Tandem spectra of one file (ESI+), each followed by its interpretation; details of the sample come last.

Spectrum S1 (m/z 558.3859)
89.054(3); 97.099(3); 127.110(3); 133.080(3); 133.098(3); 134.089(3); 171.137(100) C10H19O2+; 172.143(14); 177.110(5); 207.142(4); 223.129(3); 224.996(3); 229.148(3); 229.212(3); 261.193(3); 275.199(3); 300.253(4) C17H34NO3+; 303.191(4); 309.183(4); 541.351(15); 555.251(3); 558.381(36) C26H56NO11+ (precursor)
ID: [M+NH4]+ of C26H52O11; best candidate, uncertain: CCCCCCCC(=O)OCCOCCOCCOCCOCCOCCOCCOCCOCCO. A better scan would help confirm this. (p = 0.69). tR 5.0 min.
Structure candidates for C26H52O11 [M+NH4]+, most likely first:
- CCCCCCCC(=O)OCCOCCOCCOCCOCCOCCOCCOCCOCCO: 0.69
- CCCCC(CC)C(=O)OCCOCCOCCOCCOCCOCCOCCOCCOCCO: 0.05
- none of these: 0.26

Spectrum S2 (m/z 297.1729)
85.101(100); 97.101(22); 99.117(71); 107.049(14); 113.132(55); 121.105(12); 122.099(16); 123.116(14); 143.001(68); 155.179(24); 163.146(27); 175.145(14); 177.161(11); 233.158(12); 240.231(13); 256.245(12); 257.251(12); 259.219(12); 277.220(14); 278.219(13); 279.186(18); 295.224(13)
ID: Losses from the precursor: CH2O2 + H2O to 233.158. Fragments with one fitting formula: 155.179 C11H23+, 123.116 C9H15+, 113.132 C8H17+, 99.117 C7H15+, 97.101 C7H13+, 85.101 C6H13+. Formula: undetermined. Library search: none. tR 5.0 min.

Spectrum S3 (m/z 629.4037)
89.061(1); 131.073(1); 133.088(4); 148.991(2); 171.139(100) C10H19O2+; 172.144(14); 173.142(1); 177.115(6); 215.165(2); 221.139(2); 239.201(1); 265.145(1); 265.171(2); 303.219(8); 331.158(5) C12H27O10+; 332.161(1); 347.251(1); 353.142(1); 353.223(1); 391.271(1); 409.280(1)
ID: Best ion formula, uncertain: C30H61O13+. A better scan would help confirm this. (p = 0.77). tR 5.0 min.
Structure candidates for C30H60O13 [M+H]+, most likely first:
- CCCCC(CC)C(=O)OCCOCCOCCOCCOCCOCCOCCOCCOCCOCCOCCO: 0.06
- CCCCCCCC(=O)OCCOCCOCCOCCOCCOCCOCCOCCOCCOCCOCCO: 0.05
- none of these: 0.89

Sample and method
Organism: Homo sapiens
MS platform: maXis
Study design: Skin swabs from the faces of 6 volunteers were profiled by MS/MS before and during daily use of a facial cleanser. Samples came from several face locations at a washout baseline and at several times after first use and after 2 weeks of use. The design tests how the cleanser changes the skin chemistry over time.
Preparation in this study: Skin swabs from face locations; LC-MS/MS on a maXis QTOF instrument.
Treatment: Colgate facial cleanser
Time: day 14, 24 hours after use
Material: facial skin swab
Data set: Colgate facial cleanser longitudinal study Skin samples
